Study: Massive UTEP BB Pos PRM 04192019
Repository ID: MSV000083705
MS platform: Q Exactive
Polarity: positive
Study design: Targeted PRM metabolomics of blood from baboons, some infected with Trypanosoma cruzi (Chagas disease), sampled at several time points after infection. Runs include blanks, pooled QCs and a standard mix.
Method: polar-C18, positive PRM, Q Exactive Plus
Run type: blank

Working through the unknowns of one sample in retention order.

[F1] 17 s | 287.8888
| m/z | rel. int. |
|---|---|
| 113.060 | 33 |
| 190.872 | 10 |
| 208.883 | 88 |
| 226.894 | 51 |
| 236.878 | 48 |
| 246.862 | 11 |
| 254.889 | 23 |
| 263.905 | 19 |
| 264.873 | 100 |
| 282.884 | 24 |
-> Reads as inorganic or metal-containing ion.

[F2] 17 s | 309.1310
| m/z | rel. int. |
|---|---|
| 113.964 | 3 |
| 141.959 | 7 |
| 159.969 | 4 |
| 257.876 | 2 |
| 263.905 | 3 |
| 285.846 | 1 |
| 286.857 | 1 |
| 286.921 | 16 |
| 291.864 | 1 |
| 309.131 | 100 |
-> Ion formula probably C14H22NaO6+. This ion alone may not settle the call.

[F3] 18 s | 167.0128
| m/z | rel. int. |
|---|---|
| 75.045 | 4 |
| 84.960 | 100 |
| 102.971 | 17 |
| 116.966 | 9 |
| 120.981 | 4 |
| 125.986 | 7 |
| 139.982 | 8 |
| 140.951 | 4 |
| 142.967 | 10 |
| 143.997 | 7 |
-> Reads as inorganic or metal-containing ion.

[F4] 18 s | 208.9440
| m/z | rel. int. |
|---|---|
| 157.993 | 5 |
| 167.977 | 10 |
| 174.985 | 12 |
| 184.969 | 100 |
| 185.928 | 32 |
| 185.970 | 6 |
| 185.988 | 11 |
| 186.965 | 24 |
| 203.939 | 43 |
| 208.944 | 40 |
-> Reads as inorganic or metal-containing ion.

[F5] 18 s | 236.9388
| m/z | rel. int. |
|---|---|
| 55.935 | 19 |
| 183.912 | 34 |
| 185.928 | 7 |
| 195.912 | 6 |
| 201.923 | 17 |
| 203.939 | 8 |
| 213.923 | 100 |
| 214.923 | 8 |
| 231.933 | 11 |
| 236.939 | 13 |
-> Reads as inorganic or metal-containing ion.

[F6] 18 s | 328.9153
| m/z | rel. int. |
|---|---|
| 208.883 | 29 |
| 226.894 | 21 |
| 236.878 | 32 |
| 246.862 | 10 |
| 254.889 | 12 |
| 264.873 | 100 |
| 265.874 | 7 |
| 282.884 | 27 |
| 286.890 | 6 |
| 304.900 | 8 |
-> Reads as inorganic or metal-containing ion.

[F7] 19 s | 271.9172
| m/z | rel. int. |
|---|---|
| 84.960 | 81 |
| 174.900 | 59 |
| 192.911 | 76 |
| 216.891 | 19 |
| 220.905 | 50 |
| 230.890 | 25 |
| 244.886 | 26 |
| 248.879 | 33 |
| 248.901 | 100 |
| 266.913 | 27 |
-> Reads as inorganic or metal-containing ion.

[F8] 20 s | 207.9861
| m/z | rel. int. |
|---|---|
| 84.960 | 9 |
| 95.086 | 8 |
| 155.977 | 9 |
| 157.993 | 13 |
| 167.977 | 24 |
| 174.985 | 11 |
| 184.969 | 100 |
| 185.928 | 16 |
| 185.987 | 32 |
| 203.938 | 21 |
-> Reads as inorganic or metal-containing ion. A better scan would help confirm this.
